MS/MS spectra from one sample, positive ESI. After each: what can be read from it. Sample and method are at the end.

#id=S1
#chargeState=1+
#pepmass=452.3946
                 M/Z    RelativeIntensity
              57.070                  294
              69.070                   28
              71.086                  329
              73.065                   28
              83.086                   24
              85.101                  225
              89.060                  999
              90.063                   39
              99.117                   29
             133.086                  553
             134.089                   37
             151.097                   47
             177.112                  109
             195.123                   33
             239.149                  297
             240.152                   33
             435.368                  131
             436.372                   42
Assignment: Tentatively CCCCCCCCCCCCCCOCCOCCOCCOCCOCCO or a related isomer (C24H50O6, [M+NH4]+). Likely class: Organooxygen compounds. Eluted at 4.9 min.
Candidates for C24H50O6 [M+NH4]+, with the chance of each: CCCCCCCCCCCCCCOCCOCCOCCOCCOCCO, p=55% | something else, p=45%
Peak formulas, by exact mass: m/z 57.070 C4H9+ | m/z 71.086 C5H11+ | m/z 85.101 C6H13+ | m/z 151.097 C6H15O4+ | m/z 239.149 C10H23O6+ | m/z 435.368 C24H51O6+ (NH3 lost)

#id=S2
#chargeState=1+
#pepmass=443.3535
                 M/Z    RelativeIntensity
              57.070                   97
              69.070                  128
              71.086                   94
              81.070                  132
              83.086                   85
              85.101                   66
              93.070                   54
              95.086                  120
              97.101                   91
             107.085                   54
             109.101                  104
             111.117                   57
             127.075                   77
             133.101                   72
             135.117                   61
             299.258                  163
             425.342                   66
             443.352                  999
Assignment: Ion formula C29H47O3+; adduct and structure open. Likely class: Steroids and steroid derivatives. A better scan would help confirm this. Eluted at 4.9 min.
Peak formulas, by exact mass: m/z 57.070 C4H9+ | m/z 69.070 C5H9+ | m/z 71.086 C5H11+ | m/z 81.070 C6H9+ | m/z 83.086 C6H11+ | m/z 85.101 C6H13+ | m/z 93.070 C7H9+ | m/z 95.086 C7H11+ | m/z 97.101 C7H13+ | m/z 107.085 C8H11+ | m/z 109.101 C8H13+ | m/z 111.117 C8H15+ | m/z 127.075 C7H11O2+ | m/z 133.101 C10H13+ | m/z 135.117 C10H15+ | m/z 299.258 C18H35O3+ (C11H12 lost) | m/z 425.342 C29H45O2+ (H2O lost) | m/z 443.352 precursor

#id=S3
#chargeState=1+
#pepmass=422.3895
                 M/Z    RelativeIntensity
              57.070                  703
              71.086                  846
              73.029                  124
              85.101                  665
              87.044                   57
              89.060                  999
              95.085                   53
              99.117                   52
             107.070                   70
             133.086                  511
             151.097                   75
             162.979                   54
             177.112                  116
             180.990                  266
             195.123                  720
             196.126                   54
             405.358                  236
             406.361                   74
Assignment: Small ions: 107.070 C4H11O3+, 99.117 C7H15+, 95.085 C7H11+, 89.060 C4H9O2+, 87.044 C4H7O2+, 85.101 C6H13+, 73.029 C3H5O2+, 71.086 C5H11+, 57.070 C4H9+. Often a marker: 89.060 (polyethylene glycol unit); isomers are possible. No confident formula. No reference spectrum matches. Eluted at 4.9 min.

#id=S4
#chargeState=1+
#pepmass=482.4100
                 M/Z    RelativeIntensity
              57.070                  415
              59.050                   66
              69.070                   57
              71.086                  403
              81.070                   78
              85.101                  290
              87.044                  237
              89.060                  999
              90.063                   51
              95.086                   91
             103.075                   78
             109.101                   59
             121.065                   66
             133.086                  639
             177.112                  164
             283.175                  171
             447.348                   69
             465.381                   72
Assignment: Small ions: 109.101 C8H13+, 95.086 C7H11+, 89.060 C4H9O2+, 87.044 C4H7O2+, 85.101 C6H13+, 81.070 C6H9+, 71.086 C5H11+, 69.070 C5H9+, 59.050 C3H7O+, 57.070 C4H9+. Often a marker: 89.060 (polyethylene glycol unit); isomers are possible. No confident formula. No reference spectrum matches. Eluted at 5.0 min.

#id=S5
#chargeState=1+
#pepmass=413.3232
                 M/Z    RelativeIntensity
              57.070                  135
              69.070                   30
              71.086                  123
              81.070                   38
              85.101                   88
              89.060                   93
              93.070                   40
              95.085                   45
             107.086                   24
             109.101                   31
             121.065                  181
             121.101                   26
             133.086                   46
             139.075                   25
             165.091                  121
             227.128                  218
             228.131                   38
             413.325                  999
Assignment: Small ions: 109.101 C8H13+, 107.086 C8H11+, 95.085 C7H11+, 93.070 C7H9+, 89.060 C4H9O2+, 85.101 C6H13+, 81.070 C6H9+, 71.086 C5H11+, 69.070 C5H9+, 57.070 C4H9+. Often a marker: 89.060 (polyethylene glycol unit); isomers are possible. Candidate ion formulas, none certain: C24H45O5+ (96% of fragment height). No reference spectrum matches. Eluted at 5.0 min.

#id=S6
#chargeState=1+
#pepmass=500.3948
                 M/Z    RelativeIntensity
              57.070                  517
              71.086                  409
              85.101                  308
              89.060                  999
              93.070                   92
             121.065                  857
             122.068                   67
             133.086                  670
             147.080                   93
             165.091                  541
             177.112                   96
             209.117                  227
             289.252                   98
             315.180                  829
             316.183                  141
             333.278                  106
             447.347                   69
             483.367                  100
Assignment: Tentatively CCCCCCCCCCCCc1ccc(OCCOCCOCCOCCOCCO)cc1 or a related isomer (C28H50O6, [M+NH4]+). Likely class: Benzene and substituted derivatives. Eluted at 5.0 min.
Candidates for C28H50O6 [M+NH4]+, with the chance of each: CCCCCCCCCCCCc1ccc(OCCOCCOCCOCCOCCO)cc1, p=17% | CCCCCCCCCC(C)(C)c1ccc(OCCOCCOCCOCCOCCO)cc1 (in silico), p=5% | something else, p=78%
Peak formulas, by exact mass: m/z 57.070 C4H9+ | m/z 71.086 C5H11+ | m/z 85.101 C6H13+ | m/z 93.070 C7H9+ | m/z 121.065 C8H9O+ | m/z 147.080 C10H11O+ | m/z 165.091 C10H13O2+ | m/z 209.117 C12H17O3+ | m/z 315.180 C16H27O6+ (C12H27N lost) | m/z 447.347 C28H47O4+ (2 H2O + NH3 lost) | m/z 483.367 C28H51O6+ (NH3 lost)

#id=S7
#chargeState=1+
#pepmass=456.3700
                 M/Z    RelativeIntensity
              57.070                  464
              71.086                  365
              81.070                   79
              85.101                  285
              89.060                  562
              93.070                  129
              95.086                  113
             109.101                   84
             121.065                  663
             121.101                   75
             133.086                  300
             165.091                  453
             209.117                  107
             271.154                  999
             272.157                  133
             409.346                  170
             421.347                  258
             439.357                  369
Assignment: Small ions: 109.101 C8H13+, 95.086 C7H11+, 93.070 C7H9+, 89.060 C4H9O2+, 85.101 C6H13+, 81.070 C6H9+, 71.086 C5H11+, 57.070 C4H9+. Often a marker: 89.060 (polyethylene glycol unit); isomers are possible. No confident formula. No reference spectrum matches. Eluted at 5.0 min.

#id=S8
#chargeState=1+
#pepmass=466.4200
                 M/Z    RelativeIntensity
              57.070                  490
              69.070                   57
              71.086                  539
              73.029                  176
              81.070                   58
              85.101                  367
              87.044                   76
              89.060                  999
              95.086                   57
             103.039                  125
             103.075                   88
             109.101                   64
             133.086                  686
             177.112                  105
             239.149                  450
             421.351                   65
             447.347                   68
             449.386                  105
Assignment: Small ions: 109.101 C8H13+, 103.039 C4H7O3+, 95.086 C7H11+, 89.060 C4H9O2+, 87.044 C4H7O2+, 85.101 C6H13+, 81.070 C6H9+, 73.029 C3H5O2+, 71.086 C5H11+, 69.070 C5H9+, 57.070 C4H9+. Often a marker: 89.060 (polyethylene glycol unit); isomers are possible. No confident formula. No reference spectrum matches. Eluted at 5.0 min.

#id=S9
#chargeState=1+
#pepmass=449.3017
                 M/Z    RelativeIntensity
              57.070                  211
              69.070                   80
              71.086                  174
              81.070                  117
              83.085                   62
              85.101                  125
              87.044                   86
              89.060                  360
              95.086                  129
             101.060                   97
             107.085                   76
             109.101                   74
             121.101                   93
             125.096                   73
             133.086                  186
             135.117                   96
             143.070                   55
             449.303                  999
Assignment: C28H42NaO3+; most likely C28H42O3 as [M+Na]+. No structure assigned. A better scan would help confirm this. Eluted at 5.0 min.
Peak formulas, by exact mass: m/z 57.070 C4H9+ | m/z 69.070 C5H9+ | m/z 71.086 C5H11+ | m/z 81.070 C6H9+ | m/z 83.085 C6H11+ | m/z 85.101 C6H13+ | m/z 87.044 C4H7O2+ | m/z 95.086 C7H11+ | m/z 101.060 C5H9O2+ | m/z 107.085 C8H11+ | m/z 109.101 C8H13+ | m/z 135.117 C10H15+ | m/z 143.070 C7H11O3+ | m/z 449.303 precursor

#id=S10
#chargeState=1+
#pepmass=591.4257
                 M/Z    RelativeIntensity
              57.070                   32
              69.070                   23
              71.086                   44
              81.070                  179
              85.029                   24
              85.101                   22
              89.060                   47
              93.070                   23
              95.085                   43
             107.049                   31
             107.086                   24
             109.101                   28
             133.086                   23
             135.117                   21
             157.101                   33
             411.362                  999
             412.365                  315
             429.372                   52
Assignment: Tentatively CCC(CCC(C)C1CCC2C3C(=O)C=C4CC(OC5OC(CO)C(O)C(O)C5O)CCC4(C)C3CCC12C)C(C)C or a related isomer (C35H58O7, [M+H]+). Likely class: Steroids and steroid derivatives. Eluted at 5.0 min.
Candidates for C35H58O7 [M+H]+, with the chance of each: CCC(CCC(C)C1CCC2C3C(=O)C=C4CC(OC5OC(CO)C(O)C(O)C5O)CCC4(C)C3CCC12C)C(C)C, p=67% | something else, p=33%
Peak formulas, by exact mass: m/z 71.086 C5H11+ | m/z 81.070 C6H9+ | m/z 95.085 C7H11+ | m/z 411.362 C29H47O+ (C6H12O6 lost) | m/z 429.372 C29H49O2+ (C6H10O5 lost)

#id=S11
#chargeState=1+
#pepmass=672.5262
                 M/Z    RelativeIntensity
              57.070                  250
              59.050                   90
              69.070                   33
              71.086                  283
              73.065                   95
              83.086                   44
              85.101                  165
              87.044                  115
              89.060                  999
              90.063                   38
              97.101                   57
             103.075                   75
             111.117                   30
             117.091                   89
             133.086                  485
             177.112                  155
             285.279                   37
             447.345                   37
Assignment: Tentatively CCCCCCCCCCCCCCOCCOCCOCCOCCOCCOCCOCCOCCOCCOCCO or a related isomer (C34H70O11, [M+NH4]+). Likely class: Organooxygen compounds. Eluted at 5.0 min.
Candidates for C34H70O11 [M+NH4]+, with the chance of each: CCCCCCCCCCCCCCOCCOCCOCCOCCOCCOCCOCCOCCOCCOCCO, p=59% | something else, p=41%
Peak formulas, by exact mass: m/z 57.070 C4H9+ | m/z 59.050 C3H7O+ | m/z 71.086 C5H11+ | m/z 73.065 C4H9O+ | m/z 83.086 C6H11+ | m/z 85.101 C6H13+ | m/z 87.044 C4H7O2+ | m/z 89.060 C4H9O2+ | m/z 97.101 C7H13+ | m/z 103.075 C5H11O2+ | m/z 117.091 C6H13O2+ | m/z 133.086 C6H13O3+ | m/z 177.112 C8H17O4+

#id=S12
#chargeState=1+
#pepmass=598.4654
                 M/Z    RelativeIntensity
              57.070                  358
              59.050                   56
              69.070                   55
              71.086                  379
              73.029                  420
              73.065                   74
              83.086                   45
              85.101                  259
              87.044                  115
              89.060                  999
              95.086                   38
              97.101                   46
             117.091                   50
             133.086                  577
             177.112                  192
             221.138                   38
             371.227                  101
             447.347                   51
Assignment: Small ions: 89.060 C4H9O2+, 87.044 C4H7O2+, 85.101 C6H13+, 73.065 C4H9O+, 73.029 C3H5O2+, 71.086 C5H11+, 69.070 C5H9+, 59.050 C3H7O+, 57.070 C4H9+. Often a marker: 89.060 (polyethylene glycol unit); isomers are possible. Candidate ion formulas, none certain: C34H64NO7+ (93% of fragment height). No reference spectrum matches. Eluted at 5.0 min.

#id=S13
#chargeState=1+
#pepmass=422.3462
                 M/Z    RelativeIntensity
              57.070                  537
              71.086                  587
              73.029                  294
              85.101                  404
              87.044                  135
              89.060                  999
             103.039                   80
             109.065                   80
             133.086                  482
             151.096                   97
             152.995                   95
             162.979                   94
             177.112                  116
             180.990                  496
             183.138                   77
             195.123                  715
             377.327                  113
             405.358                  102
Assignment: C22H48NO6+; most likely C22H44O6 as [M+NH4]+. No structure assigned. A better scan would help confirm this. Eluted at 5.0 min.
Peak formulas, by exact mass: m/z 57.070 C4H9+ | m/z 71.086 C5H11+ | m/z 73.029 C3H5O2+ | m/z 85.101 C6H13+ | m/z 87.044 C4H7O2+ | m/z 103.039 C4H7O3+ | m/z 109.065 C7H9O+ | m/z 151.096 C6H15O4+ | m/z 183.138 C11H19O2+ | m/z 195.123 C8H19O5+ | m/z 377.327 C21H45O5+ (CH3NO lost)

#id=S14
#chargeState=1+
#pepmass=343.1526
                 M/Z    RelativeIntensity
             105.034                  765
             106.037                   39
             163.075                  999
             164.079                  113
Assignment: Tentatively Di(propylene glycol) dibenzoate, CC(COCC(C)OC(=O)c1ccccc1)OC(=O)c1ccccc1 (C20H22O5, [M+H]+). Likely class: Benzene and substituted derivatives. Eluted at 5.0 min.
Candidates for C20H22O5 [M+H]+, with the chance of each: Di(propylene glycol) dibenzoate, CC(COCC(C)OC(=O)c1ccccc1)OC(=O)c1ccccc1, p=61% | 2-(2-benzoyloxypropoxy)propyl benzoate, CC(COC(=O)c1ccccc1)OCC(C)OC(=O)c1ccccc1, p=11% | 3-(3-benzoyloxypropoxy)propyl benzoate, O=C(OCCCOCCCOC(=O)c1ccccc1)c1ccccc1, p=10% | 2-(1-benzoyloxypropan-2-yloxy)propyl benzoate, CC(COC(=O)c1ccccc1)OC(C)COC(=O)c1ccccc1, p=9% | something else, p=9%
Peak formulas, by exact mass: m/z 105.034 C7H5O+ | m/z 163.075 C10H11O2+ (C10H12O3 lost)

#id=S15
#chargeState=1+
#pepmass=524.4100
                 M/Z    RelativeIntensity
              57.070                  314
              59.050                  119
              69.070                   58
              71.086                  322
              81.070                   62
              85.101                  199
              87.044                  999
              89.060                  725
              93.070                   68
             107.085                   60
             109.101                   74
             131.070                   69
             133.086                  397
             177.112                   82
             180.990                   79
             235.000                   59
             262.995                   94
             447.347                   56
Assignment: Small ions: 109.101 C8H13+, 107.085 C8H11+, 93.070 C7H9+, 89.060 C4H9O2+, 87.044 C4H7O2+, 85.101 C6H13+, 81.070 C6H9+, 71.086 C5H11+, 69.070 C5H9+, 59.050 C3H7O+, 57.070 C4H9+. Often a marker: 89.060 (polyethylene glycol unit); isomers are possible. No confident formula. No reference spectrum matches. Eluted at 5.0 min.

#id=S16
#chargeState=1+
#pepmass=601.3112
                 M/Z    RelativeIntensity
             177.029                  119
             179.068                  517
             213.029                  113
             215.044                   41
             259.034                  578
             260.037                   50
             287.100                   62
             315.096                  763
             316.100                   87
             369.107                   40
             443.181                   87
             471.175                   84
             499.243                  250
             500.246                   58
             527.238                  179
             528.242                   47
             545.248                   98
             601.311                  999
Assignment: C28H51NaO10P+; most likely C28H51O10P as [M+Na]+. No structure assigned. Eluted at 5.0 min.
Peak formulas, by exact mass: m/z 177.029 C4H11NaO4P+ | m/z 179.068 C8H12NaO3+ | m/z 213.029 C7H11NaO4P+ | m/z 215.044 C7H13NaO4P+ | m/z 259.034 C8H13NaO6P+ | m/z 315.096 C12H21NaO6P+ | m/z 369.107 C15H23NaO7P+ | m/z 443.181 C19H33NaO8P+ (C9H18O2 lost) | m/z 471.175 C20H33NaO9P+ (C8H18O lost) | m/z 527.238 C24H41NaO9P+ (C4H10O lost) | m/z 545.248 C24H43NaO10P+ (C4H8 lost) | m/z 601.311 precursor

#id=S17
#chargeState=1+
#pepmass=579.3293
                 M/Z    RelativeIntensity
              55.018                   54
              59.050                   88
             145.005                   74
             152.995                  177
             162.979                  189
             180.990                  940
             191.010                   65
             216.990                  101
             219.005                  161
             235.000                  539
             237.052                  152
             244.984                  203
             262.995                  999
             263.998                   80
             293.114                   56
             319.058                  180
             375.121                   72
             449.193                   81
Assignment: C28H52O10P+; most likely C28H51O10P as [M+H]+. No structure assigned. Eluted at 5.0 min.
Candidates for C28H51O10P [M+H]+, with the chance of each: CCCCOC(=O)CC(C(=O)OCCCC)P(=O)(OCCCC)C(CC(=O)OCCCC)C(=O)OCCCC (in silico), p=18% | something else, p=82%
Peak formulas, by exact mass: m/z 55.018 C3H3O+ | m/z 59.050 C3H7O+ | m/z 145.005 C5H6O3P+ | m/z 152.995 C3H6O5P+ | m/z 162.979 C4H4O5P+ | m/z 180.990 C4H6O6P+ | m/z 191.010 C6H8O5P+ | m/z 216.990 C7H6O6P+ | m/z 219.005 C7H8O6P+ | m/z 235.000 C7H8O7P+ | m/z 237.052 C8H14O6P+ | m/z 244.984 C8H6O7P+ | m/z 262.995 C8H8O8P+ | m/z 293.114 C12H22O6P+ | m/z 449.193 C20H34O9P+ (C8H18O lost)

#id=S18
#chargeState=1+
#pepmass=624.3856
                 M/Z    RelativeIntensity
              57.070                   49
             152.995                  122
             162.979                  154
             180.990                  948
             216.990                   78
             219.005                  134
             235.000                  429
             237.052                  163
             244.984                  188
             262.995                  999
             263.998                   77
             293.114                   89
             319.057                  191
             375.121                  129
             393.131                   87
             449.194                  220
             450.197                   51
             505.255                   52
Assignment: Tentative composition C30H59NO10P+. Eluted at 5.1 min.
Peak formulas, by exact mass: m/z 57.070 C4H9+ | m/z 152.995 C3H6O5P+ | m/z 162.979 C4H4O5P+ | m/z 180.990 C4H6O6P+ | m/z 216.990 C7H6O6P+ | m/z 219.005 C7H8O6P+ | m/z 235.000 C7H8O7P+ | m/z 237.052 C8H14O6P+ | m/z 244.984 C8H6O7P+ | m/z 262.995 C8H8O8P+ | m/z 293.114 C12H22O6P+ | m/z 319.057 C12H16O8P+

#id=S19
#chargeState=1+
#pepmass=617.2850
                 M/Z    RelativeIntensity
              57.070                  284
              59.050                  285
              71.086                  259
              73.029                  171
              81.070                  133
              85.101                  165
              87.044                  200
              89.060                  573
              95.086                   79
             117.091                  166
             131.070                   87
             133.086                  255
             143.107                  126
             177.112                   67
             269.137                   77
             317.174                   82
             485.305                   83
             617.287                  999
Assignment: Tentative composition C28H51KO10P+. Another ion of the same compound would help confirm this. Eluted at 5.1 min.
Peak formulas, by exact mass: m/z 57.070 C4H9+ | m/z 59.050 C3H7O+ | m/z 71.086 C5H11+ | m/z 73.029 C3H5O2+ | m/z 81.070 C6H9+ | m/z 85.101 C6H13+ | m/z 87.044 C4H7O2+ | m/z 89.060 C4H9O2+ | m/z 95.086 C7H11+ | m/z 117.091 C6H13O2+ | m/z 131.070 C6H11O3+ | m/z 133.086 C6H13O3+ | m/z 143.107 C8H15O2+ | m/z 177.112 C8H17O4+ | m/z 269.137 C14H21O5+ | m/z 485.305 C26H46O6P+ (C2H5KO4 lost) | m/z 617.287 precursor

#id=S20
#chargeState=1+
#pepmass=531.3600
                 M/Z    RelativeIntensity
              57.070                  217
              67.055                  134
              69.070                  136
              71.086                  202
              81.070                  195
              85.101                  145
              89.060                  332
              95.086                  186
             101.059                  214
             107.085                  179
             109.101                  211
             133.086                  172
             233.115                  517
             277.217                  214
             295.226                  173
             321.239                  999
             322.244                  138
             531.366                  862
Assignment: Small ions: 133.086 C6H13O3+, 109.101 C8H13+, 107.085 C8H11+, 95.086 C7H11+, 89.060 C4H9O2+, 85.101 C6H13+, 81.070 C6H9+, 71.086 C5H11+, 69.070 C5H9+, 67.055 C5H7+, 57.070 C4H9+. Often a marker: 133.086 (polyethylene glycol unit), 89.060 (polyethylene glycol unit); isomers are possible. No confident formula. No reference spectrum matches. Eluted at 5.1 min.

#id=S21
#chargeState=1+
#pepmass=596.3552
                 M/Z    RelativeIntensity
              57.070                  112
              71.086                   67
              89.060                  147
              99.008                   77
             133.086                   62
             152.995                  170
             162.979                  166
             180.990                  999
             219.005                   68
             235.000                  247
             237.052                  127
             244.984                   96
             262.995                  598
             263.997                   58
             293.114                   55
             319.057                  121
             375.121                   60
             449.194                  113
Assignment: C28H55NO10P+; most likely C28H51O10P as [M+NH4]+. No structure assigned. Eluted at 5.1 min.
Candidates for C28H51O10P [M+NH4]+, with the chance of each: CCCCOC(=O)CC(C(=O)OCCCC)P(=O)(OCCCC)C(CC(=O)OCCCC)C(=O)OCCCC (in silico), p=16% | something else, p=84%
Peak formulas, by exact mass: m/z 57.070 C4H9+ | m/z 71.086 C5H11+ | m/z 89.060 C4H9O2+ | m/z 99.008 C4H3O3+ | m/z 133.086 C6H13O3+ | m/z 152.995 C3H6O5P+ | m/z 162.979 C4H4O5P+ | m/z 180.990 C4H6O6P+ | m/z 219.005 C7H8O6P+ | m/z 235.000 C7H8O7P+ | m/z 237.052 C8H14O6P+ | m/z 244.984 C8H6O7P+ | m/z 262.995 C8H8O8P+ | m/z 293.114 C12H22O6P+ | m/z 319.057 C12H16O8P+

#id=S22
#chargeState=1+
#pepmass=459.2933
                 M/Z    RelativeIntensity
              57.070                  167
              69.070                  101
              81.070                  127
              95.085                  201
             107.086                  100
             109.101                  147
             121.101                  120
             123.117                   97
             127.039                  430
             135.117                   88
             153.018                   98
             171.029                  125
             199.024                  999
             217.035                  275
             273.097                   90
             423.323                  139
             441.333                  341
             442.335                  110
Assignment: C24H43O8+; most likely C24H42O8 as [M+H]+. No structure assigned. Likely class: Carboxylic acids and derivatives. Eluted at 5.1 min.
Candidates for C24H42O8 [M+H]+, with the chance of each: tetrabutyl butane-1,2,3,4-tetracarboxylate, CCCCOC(=O)CC(C(=O)OCCCC)C(CC(=O)OCCCC)C(=O)OCCCC, p=5% | tetrakis(2-methylpropyl) butane-1,2,3,4-tetracarboxylate, CC(C)COC(=O)CC(C(=O)OCC(C)C)C(CC(=O)OCC(C)C)C(=O)OCC(C)C, p=5% | something else, p=90%
Peak formulas, by exact mass: m/z 57.070 C4H9+ | m/z 69.070 C5H9+ | m/z 81.070 C6H9+ | m/z 95.085 C7H11+ | m/z 107.086 C8H11+ | m/z 109.101 C8H13+ | m/z 123.117 C9H15+ | m/z 127.039 C6H7O3+ | m/z 135.117 C10H15+ | m/z 153.018 C7H5O4+ | m/z 171.029 C7H7O5+ | m/z 199.024 C8H7O6+ | m/z 217.035 C8H9O7+ | m/z 273.097 C12H17O7+ (C12H26O lost)

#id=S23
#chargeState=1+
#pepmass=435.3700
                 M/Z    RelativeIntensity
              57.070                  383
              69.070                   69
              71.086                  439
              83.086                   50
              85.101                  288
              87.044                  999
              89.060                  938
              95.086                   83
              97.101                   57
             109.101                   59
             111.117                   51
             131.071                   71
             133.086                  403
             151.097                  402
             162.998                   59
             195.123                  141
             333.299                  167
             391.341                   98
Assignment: Tentative composition C24H51O6+. Eluted at 5.1 min.
Candidates for C24H50O6 [M+H]+, with the chance of each: CCCCCCCCCCCCCCOCCOCCOCCOCCOCCO, p=43% | something else, p=57%
Peak formulas, by exact mass: m/z 57.070 C4H9+ | m/z 69.070 C5H9+ | m/z 71.086 C5H11+ | m/z 83.086 C6H11+ | m/z 85.101 C6H13+ | m/z 87.044 C4H7O2+ | m/z 95.086 C7H11+ | m/z 97.101 C7H13+ | m/z 109.101 C8H13+ | m/z 111.117 C8H15+ | m/z 131.071 C6H11O3+ | m/z 151.097 C6H15O4+ | m/z 195.123 C8H19O5+ | m/z 333.299 C19H41O4+ (C5H10O2 lost) | m/z 391.341 C22H47O5+ (C2H4O lost)

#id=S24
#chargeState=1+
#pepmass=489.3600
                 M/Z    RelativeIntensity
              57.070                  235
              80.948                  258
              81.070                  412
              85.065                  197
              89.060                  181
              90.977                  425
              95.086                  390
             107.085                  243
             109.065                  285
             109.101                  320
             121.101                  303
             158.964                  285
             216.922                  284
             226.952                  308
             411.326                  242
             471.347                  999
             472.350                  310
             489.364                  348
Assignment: C30H49O5+; most likely C30H48O5 as [M+H]+. No structure assigned. A better scan would help confirm this. Eluted at 5.1 min.
Peak formulas, by exact mass: m/z 57.070 C4H9+ | m/z 81.070 C6H9+ | m/z 85.065 C5H9O+ | m/z 95.086 C7H11+ | m/z 107.085 C8H11+ | m/z 109.065 C7H9O+ | m/z 109.101 C8H13+ | m/z 411.326 C28H43O2+ (C2H6O3 lost) | m/z 471.347 C30H47O4+ (H2O lost)

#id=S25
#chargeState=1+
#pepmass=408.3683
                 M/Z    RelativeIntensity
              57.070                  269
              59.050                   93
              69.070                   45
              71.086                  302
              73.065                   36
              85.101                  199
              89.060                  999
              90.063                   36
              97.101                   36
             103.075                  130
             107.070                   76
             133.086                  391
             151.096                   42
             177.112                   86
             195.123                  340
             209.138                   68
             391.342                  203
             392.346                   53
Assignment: Tentatively 2-[2-[2-(2-tetradecoxyethoxy)ethoxy]ethoxy]ethanol, CCCCCCCCCCCCCCOCCOCCOCCOCCO or a related isomer (C22H46O5, [M+NH4]+). Likely class: Organooxygen compounds. Eluted at 5.1 min.
Candidates for C22H46O5 [M+NH4]+, with the chance of each: 2-[2-[2-(2-tetradecoxyethoxy)ethoxy]ethoxy]ethanol, CCCCCCCCCCCCCCOCCOCCOCCOCCO, p=69% | something else, p=31%
Peak formulas, by exact mass: m/z 57.070 C4H9+ | m/z 59.050 C3H7O+ | m/z 69.070 C5H9+ | m/z 71.086 C5H11+ | m/z 85.101 C6H13+ | m/z 103.075 C5H11O2+ | m/z 107.070 C4H11O3+ | m/z 151.096 C6H15O4+ | m/z 195.123 C8H19O5+ | m/z 209.138 C9H21O5+ (C13H29N lost) | m/z 391.342 C22H47O5+ (NH3 lost)

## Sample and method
Species: Homo sapiens
MS platform: Q Exactive
This injection: extract: ethanol-water (9:1); time: day 5; material: oral cavity swab; method: C18 reverse phase, positive ESI, Q Exactive
Accession: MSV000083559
